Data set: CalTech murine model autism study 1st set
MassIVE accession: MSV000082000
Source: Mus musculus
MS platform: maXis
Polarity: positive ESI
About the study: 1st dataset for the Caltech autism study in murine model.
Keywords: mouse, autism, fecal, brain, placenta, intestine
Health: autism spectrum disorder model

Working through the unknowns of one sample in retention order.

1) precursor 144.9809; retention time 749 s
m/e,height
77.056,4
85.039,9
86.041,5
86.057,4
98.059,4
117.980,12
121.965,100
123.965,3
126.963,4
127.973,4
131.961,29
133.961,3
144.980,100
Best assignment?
Likely inorganic or metal-containing ion.

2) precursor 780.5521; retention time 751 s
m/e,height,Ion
86.095,1,
95.080,1,
120.966,1,
124.999,2,
133.100,1,
146.980,13,C2H5NaO4P+
164.987,1,
184.073,55,
185.075,3,
195.002,2,C3H9NaO6P+
392.335,1,
465.230,1,
479.340,1,
547.476,1,
575.499,5,
576.507,4,
591.535,2,
592.526,1,
597.482,11,
598.487,5,
599.493,2,
605.545,1,
693.997,1,
721.410,1,
721.477,14,C39H71NaO8P+ (C3H9N lost)
722.410,1,
722.482,4,
723.486,1,
736.054,1,
776.515,2,
777.517,1,
777.555,1,
778.093,2,
778.327,1,
778.537,21,
780.551,100,C42H80NNaO8P+ precursor
What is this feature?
Ion formula probably C42H80NNaO8P+. Class: Glycerophospholipids.

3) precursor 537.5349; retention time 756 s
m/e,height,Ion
237.055,1,
253.263,1,
270.315,1,
271.282,1,
281.293,17,C18H37N2+
282.279,100,C18H36NO+
282.331,1,
283.284,22,
284.285,2,
285.331,1,
299.306,25,C18H39N2O+
300.309,5,
311.312,1,
535.330,2,
537.534,69,C34H69N2O2+ precursor
Annotation?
Tentatively N-[2-(hexadecanoylamino)ethyl]hexadecanamide, CCCCCCCCCCCCCCCC(=O)NCCNC(=O)CCCCCCCCCCCCCCC or a related isomer (C34H68N2O2, [M+H]+). Class: Fatty Acyls.
Chance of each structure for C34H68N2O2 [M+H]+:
  0.68 N-[2-(hexadecanoylamino)ethyl]hexadecanamide, CCCCCCCCCCCCCCCC(=O)NCCNC(=O)CCCCCCCCCCCCCCC
  0.32 other

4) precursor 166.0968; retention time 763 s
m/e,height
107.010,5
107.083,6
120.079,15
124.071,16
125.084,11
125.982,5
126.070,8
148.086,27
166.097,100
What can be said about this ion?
Ion formula probably C8H12N3O+. A better scan would help confirm this.

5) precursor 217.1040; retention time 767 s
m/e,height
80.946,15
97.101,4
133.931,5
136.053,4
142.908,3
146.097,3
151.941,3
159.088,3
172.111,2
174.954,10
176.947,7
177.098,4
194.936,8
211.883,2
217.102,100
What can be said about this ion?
Likely inorganic or metal-containing ion. A better scan would help confirm this.

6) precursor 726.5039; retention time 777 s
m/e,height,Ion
86.095,11,C5H12N+
87.056,3,
101.073,4,
134.983,5,C3H4O4P+
135.116,3,C10H15+
139.109,3,C7H16NaO+
146.980,56,C2H5NaO4P+
147.111,4,
184.075,24,C12H10NO+
210.958,4,
211.206,3,C14H27O+
262.249,3,C16H33NNa+
264.264,6,C16H35NNa+
266.294,3,
351.313,4,
361.268,7,C21H38NaO3+
380.343,3,
391.727,4,
521.378,3,
521.452,21,
522.464,6,
522.594,3,
543.439,36,
544.434,9,
608.307,3,
625.396,3,
667.432,35,C35H65NaO8P+ (C3H9N lost)
668.433,10,
669.428,3,
703.466,3,
706.125,3,
709.561,3,
723.468,7,
723.598,8,
724.506,7,
726.505,100,C38H74NNaO8P+ precursor
Best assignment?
A weak lead: PC 30:1, C38H74NO8P, [M+Na]+. A better scan would help confirm this.

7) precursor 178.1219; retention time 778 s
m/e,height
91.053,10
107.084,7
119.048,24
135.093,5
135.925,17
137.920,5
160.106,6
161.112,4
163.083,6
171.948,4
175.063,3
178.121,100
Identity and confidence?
The ion is C11H16NO+. A better scan would help confirm this.

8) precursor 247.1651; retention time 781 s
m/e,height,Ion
107.962,3,
122.096,3,
124.086,100,C6H10N3+ (C6H9N3 lost)
125.087,11,
126.089,2,
137.982,3,
148.086,4,
151.985,4,
163.906,3,
163.960,4,
165.114,9,C8H13N4+ (C4H6N2 lost)
165.963,3,
189.115,5,
202.215,3,
206.140,7,C10H16N5+ (C2H3N lost)
212.879,3,
235.890,4,
240.876,4,
241.868,2,
247.166,38,C12H19N6+ precursor
Identity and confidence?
Ion formula probably C12H19N6+. A better scan would help confirm this.

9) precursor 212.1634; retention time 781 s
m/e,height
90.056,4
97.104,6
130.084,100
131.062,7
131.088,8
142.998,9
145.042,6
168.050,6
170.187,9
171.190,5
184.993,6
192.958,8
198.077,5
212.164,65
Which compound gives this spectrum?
The ion is C12H22NO2+. A better scan would help confirm this. Some main peaks are unassigned, so the spectrum may be mixed.

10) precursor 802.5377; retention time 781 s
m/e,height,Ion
86.095,6,C5H12N+
87.043,3,C4H7O2+
102.066,2,
146.981,22,C2H5NaO4P+
147.988,3,
184.071,38,
195.001,3,C3H9NaO6P+
222.026,2,
229.142,2,C12H21O4+
297.266,2,
309.244,2,
341.247,3,C23H33O2+
407.315,2,C25H43O4+
489.230,2,
558.487,3,
597.485,4,
619.467,19,
620.470,13,
621.471,4,
623.502,3,
624.506,2,
684.040,2,
743.461,15,C41H69NaO8P+ (C3H9N lost)
743.848,3,
744.484,9,
745.415,2,
745.481,3,
747.480,8,C40H71NNaO8P+•
748.495,5,
780.574,2,
798.541,3,
799.550,3,
800.446,3,
800.544,7,
800.591,2,
802.534,100,C44H78NNaO8P+ precursor
What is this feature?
Ion formula probably C44H78NNaO8P+. Class: Glycerophospholipids. This ion alone may not settle the call.

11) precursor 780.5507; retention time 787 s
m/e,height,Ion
86.094,1,
124.998,3,
146.981,6,C2H5NaO4P+
164.013,1,
166.062,1,
184.072,100,
185.078,4,
186.073,2,
194.999,3,
198.979,1,
294.316,1,
299.063,2,
355.050,1,
355.076,2,
356.067,2,
357.064,1,
361.031,1,
371.104,2,
446.119,1,
504.114,1,
577.505,1,
591.534,4,
597.488,4,C39H65O4+ (C3H15NNaO4P lost)
598.506,1,
599.495,3,
605.533,1,
645.479,1,
693.987,2,
721.482,3,
722.474,1,
723.491,2,
745.540,1,
777.580,2,
778.081,1,
778.592,1,
780.556,49,C42H80NNaO8P+ precursor
Annotation?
Ion formula probably C42H80NNaO8P+.

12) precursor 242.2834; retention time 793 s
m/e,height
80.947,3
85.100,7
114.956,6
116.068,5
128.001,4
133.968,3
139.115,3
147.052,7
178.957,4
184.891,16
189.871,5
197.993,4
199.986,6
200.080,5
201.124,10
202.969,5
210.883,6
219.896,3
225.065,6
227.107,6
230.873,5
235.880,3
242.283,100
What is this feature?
Ion formula probably C16H36N+.

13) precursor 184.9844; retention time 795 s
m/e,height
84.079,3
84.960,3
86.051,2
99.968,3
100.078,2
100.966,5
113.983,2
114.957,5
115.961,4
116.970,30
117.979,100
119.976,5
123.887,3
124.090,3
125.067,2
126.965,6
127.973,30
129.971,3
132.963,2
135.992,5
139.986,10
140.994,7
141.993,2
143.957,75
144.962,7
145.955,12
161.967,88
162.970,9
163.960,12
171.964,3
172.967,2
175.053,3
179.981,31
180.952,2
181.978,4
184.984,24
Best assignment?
Likely inorganic or metal-containing ion.

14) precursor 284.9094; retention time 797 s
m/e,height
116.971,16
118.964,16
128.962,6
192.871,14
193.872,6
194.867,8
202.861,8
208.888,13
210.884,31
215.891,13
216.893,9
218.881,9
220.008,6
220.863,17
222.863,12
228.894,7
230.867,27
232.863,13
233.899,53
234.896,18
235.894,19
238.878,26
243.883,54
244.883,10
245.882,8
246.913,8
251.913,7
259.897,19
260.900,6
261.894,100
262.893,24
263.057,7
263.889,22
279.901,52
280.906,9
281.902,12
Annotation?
Likely inorganic or metal-containing ion. A better scan would help confirm this.

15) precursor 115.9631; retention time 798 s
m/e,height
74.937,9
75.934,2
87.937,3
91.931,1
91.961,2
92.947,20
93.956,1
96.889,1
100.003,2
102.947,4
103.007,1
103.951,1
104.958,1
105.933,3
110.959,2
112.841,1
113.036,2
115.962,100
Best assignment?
Likely inorganic or metal-containing ion.

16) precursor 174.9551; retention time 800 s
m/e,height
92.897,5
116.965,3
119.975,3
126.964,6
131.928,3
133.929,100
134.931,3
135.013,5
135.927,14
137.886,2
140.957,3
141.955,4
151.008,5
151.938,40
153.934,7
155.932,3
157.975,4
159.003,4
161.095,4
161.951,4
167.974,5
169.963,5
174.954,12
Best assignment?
Likely inorganic or metal-containing ion.
